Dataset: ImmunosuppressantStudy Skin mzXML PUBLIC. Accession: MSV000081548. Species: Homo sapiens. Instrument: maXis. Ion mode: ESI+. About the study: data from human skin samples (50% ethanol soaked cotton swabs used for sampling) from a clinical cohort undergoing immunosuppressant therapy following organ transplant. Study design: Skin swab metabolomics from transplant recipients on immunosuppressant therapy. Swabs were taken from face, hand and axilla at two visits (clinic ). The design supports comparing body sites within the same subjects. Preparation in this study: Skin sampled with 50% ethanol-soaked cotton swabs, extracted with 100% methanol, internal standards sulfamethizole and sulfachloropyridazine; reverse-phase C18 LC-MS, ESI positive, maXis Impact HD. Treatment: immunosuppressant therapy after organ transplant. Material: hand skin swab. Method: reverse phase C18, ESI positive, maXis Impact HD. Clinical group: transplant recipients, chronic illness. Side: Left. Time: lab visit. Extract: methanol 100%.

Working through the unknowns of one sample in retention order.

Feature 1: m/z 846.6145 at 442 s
(87.0427 34), (89.0584 57), (133.0857 106) C6H13O3+, (177.1142 73), (271.1708 36), (283.2628 999) C18H35O2+, (284.2666 137), (285.2737 32), (311.2957 105) C20H39O2+, (846.6096 70) precursor
Identity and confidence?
[M+NH4]+ of C42H84O15; a weak lead is CCCCCCCCCCCCCCCC(=O)OCCOCCOCCOCCOCCOCCOCCOCCOCCOCCOCCOCCOCCO or something close to it. A better scan would help confirm this.
Candidates for C42H84O15 [M+NH4]+, with the chance of each: 0.69 CCCCCCCCCCCCCCCC(=O)OCCOCCOCCOCCOCCOCCOCCOCCOCCOCCOCCOCCOCCO | 0.31 other

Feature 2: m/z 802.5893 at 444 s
(89.0582 31), (133.0845 115), (177.1127 37), (184.0743 37), (283.2635 999) C18H35O2+, (284.2656 229), (285.2675 32), (311.2932 86) C20H39O2+, (312.2974 60), (802.5816 41) precursor
Identity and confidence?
[M+NH4]+ of C40H80O14; a weak lead is CCCCCCCCCCCCCCCC(=O)OCCOCCOCCOCCOCCOCCOCCOCCOCCOCCOCCOCCO or something close to it.
Candidates for C40H80O14 [M+NH4]+, with the chance of each: 0.64 CCCCCCCCCCCCCCCC(=O)OCCOCCOCCOCCOCCOCCOCCOCCOCCOCCOCCOCCO | 0.36 other

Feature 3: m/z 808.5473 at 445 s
(133.0882 255), (175.1465 228), (177.1146 284), (184.0727 999) C5H15NO4P+, (239.2308 214), (284.2628 404), (311.2936 246) C20H39O2+, (423.3097 242) C25H43O5+, (805.4968 209), (808.5516 516) precursor
Identity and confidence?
Best ion formula, uncertain: C45H79NO9P+.

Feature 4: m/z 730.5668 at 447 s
(89.0577 250), (117.0905 149) C6H13O2+, (133.0851 716) C6H13O3+, (177.1114 420) C8H17O4+, (189.1119 212) C9H17O4+, (240.1529 142), (311.2941 999) C20H39O2+, (312.2972 159), (397.2190 187), (730.5693 157) precursor
Which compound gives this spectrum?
Best ion formula, uncertain: C37H80NO12+.
Candidates for C37H76O12 [M+NH4]+, with the chance of each: 0.14 CCCCCCCCCCCCCCCOCCOCCOCCOCCOCCOCCOCCOCCOCCOCCOCCO | 0.86 other

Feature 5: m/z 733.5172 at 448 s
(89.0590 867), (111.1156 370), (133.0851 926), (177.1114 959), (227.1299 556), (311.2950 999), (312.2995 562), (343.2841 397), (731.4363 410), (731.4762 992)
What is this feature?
By mass alone: 89.0590 C4H9O2+. Possible markers: 89.0590 (polyethylene glycol unit).

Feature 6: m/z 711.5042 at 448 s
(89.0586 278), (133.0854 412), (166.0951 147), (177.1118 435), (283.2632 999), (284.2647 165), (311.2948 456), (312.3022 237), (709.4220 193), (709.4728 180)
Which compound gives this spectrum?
Not annotated.

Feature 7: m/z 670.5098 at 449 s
(89.0601 112) C4H9O2+, (133.0870 204) C6H13O3+, (177.1099 158), (283.2625 999) C18H35O2+, (284.2669 279), (305.1583 60) C14H25O7+, (311.2933 68) C20H39O2+, (349.1794 62), (377.2172 76), (655.3588 64)
What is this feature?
Best ion formula, uncertain: C34H72NO11+.

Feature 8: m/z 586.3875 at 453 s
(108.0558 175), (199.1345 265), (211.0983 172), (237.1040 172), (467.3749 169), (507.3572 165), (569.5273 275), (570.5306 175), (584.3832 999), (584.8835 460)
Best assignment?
Unassigned.
